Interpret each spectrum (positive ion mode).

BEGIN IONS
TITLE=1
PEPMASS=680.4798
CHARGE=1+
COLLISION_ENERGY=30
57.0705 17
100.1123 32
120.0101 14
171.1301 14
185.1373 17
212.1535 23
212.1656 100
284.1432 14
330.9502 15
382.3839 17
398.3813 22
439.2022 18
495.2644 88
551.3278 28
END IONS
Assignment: Best ion formula, uncertain: C42H67NO4P+. This ion alone may not settle the call. tR 1059 s.

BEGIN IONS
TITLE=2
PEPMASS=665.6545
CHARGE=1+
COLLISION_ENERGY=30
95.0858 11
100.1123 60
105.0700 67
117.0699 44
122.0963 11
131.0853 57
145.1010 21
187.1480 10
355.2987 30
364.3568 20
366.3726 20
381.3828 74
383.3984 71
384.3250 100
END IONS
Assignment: Ion C42H85N2O3+, likely [M+H]+ of C42H84N2O3; structure open. tR 1061 s.
Structure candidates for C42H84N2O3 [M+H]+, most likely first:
CCCCCCCCCCCCCCCCCC(=O)NCCCCCCNC(=O)CCCCCCCCCCC(O)CCCCCC (in silico): 0.11
something else: 0.89
Peaks:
366.3726 = C24H48NO+
364.3568 = C24H46NO+
187.1480 = C14H19+
145.1010 = C11H13+
131.0853 = C10H11+
122.0963 = C8H12N+
117.0699 = C9H9+
105.0700 = C8H9+
100.1123 = C6H14N+
95.0858 = C7H11+

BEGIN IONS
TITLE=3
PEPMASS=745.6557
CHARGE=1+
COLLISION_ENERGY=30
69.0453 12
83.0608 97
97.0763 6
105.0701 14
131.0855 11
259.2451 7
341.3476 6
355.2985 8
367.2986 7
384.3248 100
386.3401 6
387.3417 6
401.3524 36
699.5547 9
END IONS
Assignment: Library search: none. No formula scored well. Fragments with one fitting formula: 131.0855 C10H11+, 105.0701 C8H9+, 97.0763 C5H9N2+, 83.0608 C4H7N2+, 69.0453 C3H5N2+. tR 1060 s.

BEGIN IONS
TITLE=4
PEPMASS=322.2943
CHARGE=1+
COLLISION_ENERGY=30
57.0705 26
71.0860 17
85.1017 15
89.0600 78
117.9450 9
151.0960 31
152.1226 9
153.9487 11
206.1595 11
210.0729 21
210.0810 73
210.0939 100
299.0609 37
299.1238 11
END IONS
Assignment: Ion C17H40NO4+, likely [M+NH4]+ of C17H36O4; structure open. Much of the strong signal is not assigned to this ion. tR 1059 s.

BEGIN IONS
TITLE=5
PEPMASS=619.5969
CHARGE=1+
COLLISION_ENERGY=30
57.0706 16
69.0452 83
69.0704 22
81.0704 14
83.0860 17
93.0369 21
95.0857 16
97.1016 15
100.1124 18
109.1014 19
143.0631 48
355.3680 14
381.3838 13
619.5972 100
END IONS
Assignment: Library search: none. No formula scored well. Fragments with one fitting formula: 109.1014 C8H13+, 100.1124 C6H14N+, 97.1016 C7H13+, 95.0857 C7H11+, 83.0860 C6H11+, 81.0704 C6H9+, 69.0704 C5H9+, 69.0452 C3H5N2+. tR 1062 s.

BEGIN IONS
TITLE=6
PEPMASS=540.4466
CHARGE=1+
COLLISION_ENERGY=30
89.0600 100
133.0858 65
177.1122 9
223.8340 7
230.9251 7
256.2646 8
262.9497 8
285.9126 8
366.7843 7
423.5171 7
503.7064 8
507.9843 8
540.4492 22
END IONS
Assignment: Tentatively CCCCCCCCCCCCCCOCCOCCOCCOCCOCCOCCOCCO or a related isomer (C28H58O8, [M+NH4]+). tR 1059 s.
Structure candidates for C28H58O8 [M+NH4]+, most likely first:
CCCCCCCCCCCCCCOCCOCCOCCOCCOCCOCCOCCO: 0.34
something else: 0.66
Peaks:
540.4492 = C28H62NO8+ precursor
256.2646 = C16H34NO+

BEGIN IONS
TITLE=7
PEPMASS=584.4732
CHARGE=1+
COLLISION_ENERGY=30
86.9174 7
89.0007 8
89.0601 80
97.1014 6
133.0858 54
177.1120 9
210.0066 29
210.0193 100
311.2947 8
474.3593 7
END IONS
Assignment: Best ion formula, uncertain: C30H66NO9+. tR 1060 s.
Peaks:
311.2947 = C20H39O2+
177.1120 = C8H17O4+
133.0858 = C6H13O3+
97.1014 = C7H13+
89.0601 = C4H9O2+

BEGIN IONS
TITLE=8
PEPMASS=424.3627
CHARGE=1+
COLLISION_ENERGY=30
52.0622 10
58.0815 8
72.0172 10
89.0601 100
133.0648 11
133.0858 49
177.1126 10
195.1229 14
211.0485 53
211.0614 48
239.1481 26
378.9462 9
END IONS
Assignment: [M+NH4]+ of C22H46O6; probably Laureth-5, CCCCCCCCCCCCOCCOCCOCCOCCOCCO or a near isomer. tR 1062 s.
Structure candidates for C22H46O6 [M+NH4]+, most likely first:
Laureth-5, CCCCCCCCCCCCOCCOCCOCCOCCOCCO: 0.29
something else: 0.71
Peaks:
195.1229 = C8H19O5+
133.0648 = C9H9O+

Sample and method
MS platform: Thermo Q Exactive HF-X Orbitrap
Run type: pooled QC
Method: reversed phase C30, polarity switching
Sample: sample source: Plasma VLDL Fraction; chromatography: Reversed phase; Thermo Accucore C30 (150 x 2.1 mm, 2.6 µm); material: Blood (plasma); sec fraction: QC Pool
Data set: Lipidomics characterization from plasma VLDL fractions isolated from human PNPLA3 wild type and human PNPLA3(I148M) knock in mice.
